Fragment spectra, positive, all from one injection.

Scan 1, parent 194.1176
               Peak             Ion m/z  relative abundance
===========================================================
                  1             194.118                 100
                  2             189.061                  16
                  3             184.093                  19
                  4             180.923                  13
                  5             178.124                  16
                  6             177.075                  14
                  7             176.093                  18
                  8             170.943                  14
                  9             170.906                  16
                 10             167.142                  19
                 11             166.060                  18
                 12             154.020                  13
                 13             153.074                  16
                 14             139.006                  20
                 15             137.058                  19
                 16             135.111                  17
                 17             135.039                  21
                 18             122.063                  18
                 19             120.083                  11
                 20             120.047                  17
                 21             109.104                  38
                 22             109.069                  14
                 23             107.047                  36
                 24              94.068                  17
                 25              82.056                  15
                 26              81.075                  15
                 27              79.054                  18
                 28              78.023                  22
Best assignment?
Ion formula probably C11H16NO2+. Much of the strong signal is not assigned to this ion. Observed at 205 s.

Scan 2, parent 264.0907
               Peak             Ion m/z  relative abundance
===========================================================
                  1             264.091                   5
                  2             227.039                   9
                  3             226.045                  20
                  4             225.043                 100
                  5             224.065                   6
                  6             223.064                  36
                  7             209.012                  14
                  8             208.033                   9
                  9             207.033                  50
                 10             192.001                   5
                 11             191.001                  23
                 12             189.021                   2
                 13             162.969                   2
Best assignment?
Reads as siloxane background ion. Confidence 0.95. Observed at 234 s.

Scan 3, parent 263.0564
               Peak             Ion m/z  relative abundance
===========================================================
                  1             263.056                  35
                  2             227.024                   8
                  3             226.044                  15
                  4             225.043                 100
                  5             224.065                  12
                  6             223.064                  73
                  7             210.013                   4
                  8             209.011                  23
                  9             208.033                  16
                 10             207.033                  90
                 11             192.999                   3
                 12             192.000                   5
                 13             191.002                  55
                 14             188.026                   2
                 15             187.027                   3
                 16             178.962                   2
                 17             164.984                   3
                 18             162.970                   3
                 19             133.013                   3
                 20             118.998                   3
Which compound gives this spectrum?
Reads as siloxane background ion. Confidence 0.95. Observed at 209 s.

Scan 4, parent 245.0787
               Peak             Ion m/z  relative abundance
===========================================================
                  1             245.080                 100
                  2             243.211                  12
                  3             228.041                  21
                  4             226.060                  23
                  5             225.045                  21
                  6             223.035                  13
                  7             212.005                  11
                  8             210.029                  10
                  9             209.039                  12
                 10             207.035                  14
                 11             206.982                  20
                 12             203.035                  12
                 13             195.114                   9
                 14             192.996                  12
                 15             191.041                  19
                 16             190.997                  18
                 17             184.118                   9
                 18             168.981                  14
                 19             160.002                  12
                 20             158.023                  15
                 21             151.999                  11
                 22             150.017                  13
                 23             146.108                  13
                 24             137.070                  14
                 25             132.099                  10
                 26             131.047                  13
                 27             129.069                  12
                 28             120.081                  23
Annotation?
Not annotated. Observed at 225 s.

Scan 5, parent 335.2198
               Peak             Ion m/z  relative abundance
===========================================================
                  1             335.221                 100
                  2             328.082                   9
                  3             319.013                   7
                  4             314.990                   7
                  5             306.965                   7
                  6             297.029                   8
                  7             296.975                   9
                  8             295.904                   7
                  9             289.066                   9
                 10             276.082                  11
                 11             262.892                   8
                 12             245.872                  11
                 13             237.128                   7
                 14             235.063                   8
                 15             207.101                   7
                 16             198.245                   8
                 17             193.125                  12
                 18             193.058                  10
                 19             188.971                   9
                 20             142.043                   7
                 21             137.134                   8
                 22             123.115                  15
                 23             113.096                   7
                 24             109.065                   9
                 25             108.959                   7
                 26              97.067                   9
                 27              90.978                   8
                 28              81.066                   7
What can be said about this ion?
Ion formula probably C18H32NaO4+. Observed at 236 s.

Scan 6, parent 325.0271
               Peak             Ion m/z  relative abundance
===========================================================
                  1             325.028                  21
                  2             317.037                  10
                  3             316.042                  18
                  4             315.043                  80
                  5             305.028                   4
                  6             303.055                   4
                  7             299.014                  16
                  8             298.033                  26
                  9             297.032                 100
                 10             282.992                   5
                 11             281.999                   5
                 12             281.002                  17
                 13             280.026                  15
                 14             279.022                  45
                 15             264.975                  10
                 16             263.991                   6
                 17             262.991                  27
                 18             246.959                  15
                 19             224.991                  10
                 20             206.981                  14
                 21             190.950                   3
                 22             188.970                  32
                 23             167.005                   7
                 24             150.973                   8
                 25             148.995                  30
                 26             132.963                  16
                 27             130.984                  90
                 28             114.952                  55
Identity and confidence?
Probably not a sample metabolite as such: calcium adduct ion, CaC9H17O8S+. Confidence 0.61. Observed at 214 s.

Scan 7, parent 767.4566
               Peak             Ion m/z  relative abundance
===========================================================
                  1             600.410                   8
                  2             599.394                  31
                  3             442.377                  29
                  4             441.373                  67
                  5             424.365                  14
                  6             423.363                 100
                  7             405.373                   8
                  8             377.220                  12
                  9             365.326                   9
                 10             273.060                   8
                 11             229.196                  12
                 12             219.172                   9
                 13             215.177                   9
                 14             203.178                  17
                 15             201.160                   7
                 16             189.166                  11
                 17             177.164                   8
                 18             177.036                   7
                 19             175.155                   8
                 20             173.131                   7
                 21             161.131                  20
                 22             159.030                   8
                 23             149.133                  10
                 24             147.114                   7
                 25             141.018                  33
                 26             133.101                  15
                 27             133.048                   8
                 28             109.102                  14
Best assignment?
Likely Soyasaponin IV, CC1(C)CC(O)C2(C)CCC3(C)C(=CCC4C5(C)CCC(OC6OC(C(=O)O)C(O)C(O)C6OC6OCC(O)C(O)C6O)C(C)(CO)C5CCC43C)C2C1 or a close isomer (C41H66O13, [M+H]+). Confidence 0.80. Observed at 229 s.
Possible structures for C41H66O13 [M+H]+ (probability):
- Soyasaponin IV, CC1(C)CC(O)C2(C)CCC3(C)C(=CCC4C5(C)CCC(OC6OC(C(=O)O)C(O)C(O)C6OC6OCC(O)C(O)C6O)C(C)(CO)C5CCC43C)C2C1: 17%
- CC1(C)CC(O)C2(C)CCC3(C)C(=CCC4C5(C)CCC(OC6OC(C(=O)O)C(O)C(O)C6OC6OC(CO)C(O)C6O)C(C)(CO)C5CCC43C)C2C1: 3%
- other: 80%
Peak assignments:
- 599.394 C36H55O7+
- 441.373 C30H49O2+
- 423.363 C30H47O+
- 405.373 C27H49O2+
- 377.220 C18H33O8+
- 273.060 C11H13O8+
- 229.196 C17H25+
- 177.164 C13H21+
- 159.030 C6H7O5+
- 149.133 C11H17+
- 141.018 C6H5O4+
- 133.101 C10H13+
- 109.102 C8H13+

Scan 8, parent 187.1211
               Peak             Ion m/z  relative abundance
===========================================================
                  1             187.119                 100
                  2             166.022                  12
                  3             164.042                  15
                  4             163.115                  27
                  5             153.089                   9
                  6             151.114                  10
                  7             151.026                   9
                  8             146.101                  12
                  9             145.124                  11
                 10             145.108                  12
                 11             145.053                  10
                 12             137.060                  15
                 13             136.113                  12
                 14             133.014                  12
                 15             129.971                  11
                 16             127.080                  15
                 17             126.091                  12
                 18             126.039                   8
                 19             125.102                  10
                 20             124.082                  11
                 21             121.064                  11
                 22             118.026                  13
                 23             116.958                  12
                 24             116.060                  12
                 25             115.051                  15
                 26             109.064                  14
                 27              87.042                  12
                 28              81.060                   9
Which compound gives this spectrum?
Low-mass fragments fit 136.113 C9H14N+. Observed at 208 s.

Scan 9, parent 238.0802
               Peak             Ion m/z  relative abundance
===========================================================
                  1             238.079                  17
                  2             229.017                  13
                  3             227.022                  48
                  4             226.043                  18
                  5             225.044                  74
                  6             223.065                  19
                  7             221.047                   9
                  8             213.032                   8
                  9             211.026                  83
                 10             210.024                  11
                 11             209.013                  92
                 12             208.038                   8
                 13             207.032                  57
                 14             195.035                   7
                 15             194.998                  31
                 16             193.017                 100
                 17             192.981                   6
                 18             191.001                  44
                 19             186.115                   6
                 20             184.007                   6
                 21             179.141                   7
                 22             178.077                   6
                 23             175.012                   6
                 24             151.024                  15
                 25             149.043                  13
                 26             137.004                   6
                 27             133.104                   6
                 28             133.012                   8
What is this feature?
Probably not a sample metabolite as such: calcium adduct ion, CaC10H18N2S+. This scan alone may not settle the call. Confidence 0.85. Observed at 232 s.

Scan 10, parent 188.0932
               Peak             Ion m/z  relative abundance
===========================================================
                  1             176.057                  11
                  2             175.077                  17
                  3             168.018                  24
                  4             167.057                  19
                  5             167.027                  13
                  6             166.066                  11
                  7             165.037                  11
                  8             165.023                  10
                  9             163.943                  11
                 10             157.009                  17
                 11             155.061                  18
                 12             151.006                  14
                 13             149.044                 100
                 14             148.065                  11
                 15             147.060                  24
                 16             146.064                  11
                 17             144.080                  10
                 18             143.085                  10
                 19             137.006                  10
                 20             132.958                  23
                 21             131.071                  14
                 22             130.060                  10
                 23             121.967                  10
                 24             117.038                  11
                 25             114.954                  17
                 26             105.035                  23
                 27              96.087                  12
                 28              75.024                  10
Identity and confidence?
Reads as siloxane background ion. This scan alone may not settle the call. Confidence 0.93. Observed at 232 s.

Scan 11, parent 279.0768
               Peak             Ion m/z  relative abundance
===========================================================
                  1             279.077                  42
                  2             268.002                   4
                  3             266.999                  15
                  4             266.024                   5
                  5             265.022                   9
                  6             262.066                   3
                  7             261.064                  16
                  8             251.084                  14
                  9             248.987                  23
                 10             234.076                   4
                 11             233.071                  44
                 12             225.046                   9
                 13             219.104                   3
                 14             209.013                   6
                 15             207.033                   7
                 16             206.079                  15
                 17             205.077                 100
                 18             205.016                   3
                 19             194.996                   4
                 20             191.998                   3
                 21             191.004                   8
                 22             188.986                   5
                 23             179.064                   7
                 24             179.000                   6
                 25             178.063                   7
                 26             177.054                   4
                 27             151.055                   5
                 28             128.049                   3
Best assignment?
C16H11N2O3+; most likely C16H10N2O3 as [M+H]+. No structure assigned. This scan alone may not settle the call. Confidence 0.75. Observed at 201 s.
Peak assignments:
- 279.077 C16H11N2O3+ (precursor)
- 233.071 C15H9N2O+
- 205.077 C14H9N2+
- 151.055 C12H7+

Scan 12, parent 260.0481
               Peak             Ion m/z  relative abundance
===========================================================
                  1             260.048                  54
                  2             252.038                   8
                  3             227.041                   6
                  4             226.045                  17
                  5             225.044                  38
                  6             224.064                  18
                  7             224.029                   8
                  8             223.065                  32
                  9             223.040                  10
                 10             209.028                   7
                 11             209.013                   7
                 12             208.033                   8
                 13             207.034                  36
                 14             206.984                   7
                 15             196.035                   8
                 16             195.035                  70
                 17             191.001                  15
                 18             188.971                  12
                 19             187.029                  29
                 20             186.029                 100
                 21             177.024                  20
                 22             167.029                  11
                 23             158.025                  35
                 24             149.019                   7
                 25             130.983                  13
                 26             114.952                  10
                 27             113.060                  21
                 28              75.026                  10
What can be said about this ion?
Reads as metal adduct ion. Confidence 0.54. Observed at 216 s.

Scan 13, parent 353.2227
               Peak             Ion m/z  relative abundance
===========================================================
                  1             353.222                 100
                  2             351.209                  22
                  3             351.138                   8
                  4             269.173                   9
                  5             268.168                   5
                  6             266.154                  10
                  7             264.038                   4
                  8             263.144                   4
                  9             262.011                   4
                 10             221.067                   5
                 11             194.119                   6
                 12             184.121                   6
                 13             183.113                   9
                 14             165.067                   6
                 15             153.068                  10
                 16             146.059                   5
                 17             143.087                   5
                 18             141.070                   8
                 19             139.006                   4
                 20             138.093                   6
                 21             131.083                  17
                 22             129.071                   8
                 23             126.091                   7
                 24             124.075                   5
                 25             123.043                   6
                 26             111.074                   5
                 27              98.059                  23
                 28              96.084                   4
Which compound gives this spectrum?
Ion formula probably C22H29N2O2+. This scan alone may not settle the call. Observed at 200 s.

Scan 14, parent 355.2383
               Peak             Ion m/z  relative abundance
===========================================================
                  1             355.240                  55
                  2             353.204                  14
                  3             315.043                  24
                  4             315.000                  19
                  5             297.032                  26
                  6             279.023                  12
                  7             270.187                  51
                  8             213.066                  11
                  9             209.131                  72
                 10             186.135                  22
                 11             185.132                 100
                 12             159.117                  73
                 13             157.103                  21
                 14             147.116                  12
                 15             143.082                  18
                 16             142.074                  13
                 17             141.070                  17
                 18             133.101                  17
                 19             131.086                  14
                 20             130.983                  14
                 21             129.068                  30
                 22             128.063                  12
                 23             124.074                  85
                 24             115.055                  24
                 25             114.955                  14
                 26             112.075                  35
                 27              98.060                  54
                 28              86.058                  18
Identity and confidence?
Ion formula probably C22H31N2O2+. This scan alone may not settle the call. Observed at 221 s.

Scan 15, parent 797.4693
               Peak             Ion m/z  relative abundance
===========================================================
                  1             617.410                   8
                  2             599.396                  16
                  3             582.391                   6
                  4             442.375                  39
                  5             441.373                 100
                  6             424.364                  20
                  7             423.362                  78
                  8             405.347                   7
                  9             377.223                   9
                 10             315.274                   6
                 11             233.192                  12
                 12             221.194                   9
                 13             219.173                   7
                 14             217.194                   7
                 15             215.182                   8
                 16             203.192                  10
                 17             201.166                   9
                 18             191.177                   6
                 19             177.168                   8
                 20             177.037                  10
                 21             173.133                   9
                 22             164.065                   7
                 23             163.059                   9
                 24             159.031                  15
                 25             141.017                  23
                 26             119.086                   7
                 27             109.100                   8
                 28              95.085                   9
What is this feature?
Ion formula probably C42H69O14+. This scan alone may not settle the call. Confidence 0.88. Observed at 226 s.
Possible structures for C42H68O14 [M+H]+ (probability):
- Soyasaponin III, CC1(C)CC(O)C2(C)CCC3(C)C(=CCC4C5(C)CCC(OC6OC(C(=O)O)C(O)C(O)C6OC6OC(CO)C(O)C(O)C6O)C(C)(CO)C5CCC43C)C2C1: 15%
- other: 85%
Peak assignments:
- 617.410 C29H61O13+
- 599.396 C36H55O7+
- 441.373 C30H49O2+
- 423.362 C30H47O+
- 233.192 C16H25O+
- 173.133 C13H17+
- 119.086 C9H11+
- 95.085 C7H11+

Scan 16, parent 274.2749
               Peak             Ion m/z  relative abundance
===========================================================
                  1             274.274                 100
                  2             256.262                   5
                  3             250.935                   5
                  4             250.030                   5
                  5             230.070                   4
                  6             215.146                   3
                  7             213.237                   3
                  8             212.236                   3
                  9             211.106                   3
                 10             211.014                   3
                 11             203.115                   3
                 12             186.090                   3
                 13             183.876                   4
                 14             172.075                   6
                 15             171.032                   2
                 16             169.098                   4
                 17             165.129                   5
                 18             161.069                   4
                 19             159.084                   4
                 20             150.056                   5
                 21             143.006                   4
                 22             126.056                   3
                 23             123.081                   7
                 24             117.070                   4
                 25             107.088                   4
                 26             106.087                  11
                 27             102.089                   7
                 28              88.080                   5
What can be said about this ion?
The ion is C16H36NO2+. Observed at 218 s.

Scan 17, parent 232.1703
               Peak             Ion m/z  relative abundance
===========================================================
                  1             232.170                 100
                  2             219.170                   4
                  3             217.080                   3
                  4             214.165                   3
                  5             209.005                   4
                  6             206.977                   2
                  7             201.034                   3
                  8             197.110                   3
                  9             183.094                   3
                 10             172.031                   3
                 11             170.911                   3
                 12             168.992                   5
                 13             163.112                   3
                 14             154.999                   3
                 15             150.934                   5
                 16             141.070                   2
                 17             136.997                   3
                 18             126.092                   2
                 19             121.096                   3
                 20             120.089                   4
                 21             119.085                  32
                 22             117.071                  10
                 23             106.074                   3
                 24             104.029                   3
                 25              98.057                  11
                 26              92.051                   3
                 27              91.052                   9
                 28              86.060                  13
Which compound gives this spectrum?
Ion formula probably C15H22NO+. Confidence 0.87. Observed at 233 s.
Peak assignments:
- 232.170 C15H22NO+ (precursor)
- 163.112 C11H15O+
- 126.092 C7H12NO+
- 119.085 C9H11+
- 117.071 C9H9+
- 86.060 C4H8NO+

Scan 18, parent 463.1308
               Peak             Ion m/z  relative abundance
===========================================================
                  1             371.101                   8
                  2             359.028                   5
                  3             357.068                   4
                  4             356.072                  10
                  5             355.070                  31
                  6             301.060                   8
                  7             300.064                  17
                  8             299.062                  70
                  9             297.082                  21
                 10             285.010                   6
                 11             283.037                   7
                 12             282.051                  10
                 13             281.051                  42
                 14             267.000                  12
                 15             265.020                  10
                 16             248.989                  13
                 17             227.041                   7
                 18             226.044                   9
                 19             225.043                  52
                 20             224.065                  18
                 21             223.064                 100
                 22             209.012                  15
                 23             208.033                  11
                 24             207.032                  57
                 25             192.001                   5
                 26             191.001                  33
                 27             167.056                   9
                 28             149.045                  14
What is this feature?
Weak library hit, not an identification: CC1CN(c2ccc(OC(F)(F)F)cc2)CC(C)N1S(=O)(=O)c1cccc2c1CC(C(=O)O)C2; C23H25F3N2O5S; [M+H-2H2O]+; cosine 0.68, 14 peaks. Observed at 213 s.

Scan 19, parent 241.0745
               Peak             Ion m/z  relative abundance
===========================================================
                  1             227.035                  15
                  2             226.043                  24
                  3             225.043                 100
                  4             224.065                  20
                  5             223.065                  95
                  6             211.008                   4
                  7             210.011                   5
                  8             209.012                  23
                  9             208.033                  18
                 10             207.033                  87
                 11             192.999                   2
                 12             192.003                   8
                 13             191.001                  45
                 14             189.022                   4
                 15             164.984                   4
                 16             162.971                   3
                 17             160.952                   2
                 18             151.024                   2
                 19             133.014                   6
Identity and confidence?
Reads as siloxane background ion. Confidence 0.95. Observed at 213 s.

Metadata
Organism: Eggerthella lenta
Mass spectrometer: maXis
Preparation in this study: Anaerobic culture 72 h at 37 C in ISP2 with 1% arginine; untargeted LC-MS on a maXis QTOF.
Study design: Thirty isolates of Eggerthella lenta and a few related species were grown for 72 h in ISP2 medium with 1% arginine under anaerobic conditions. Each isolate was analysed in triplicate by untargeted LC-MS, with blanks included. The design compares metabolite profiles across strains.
Method: maXis
Setting: anaerobic, 37 C
Strain: A2
Medium: ISP2 with 1% arginine
Time: 72 h
Title: UCSF E lenta cultures of 30 isolates
Repository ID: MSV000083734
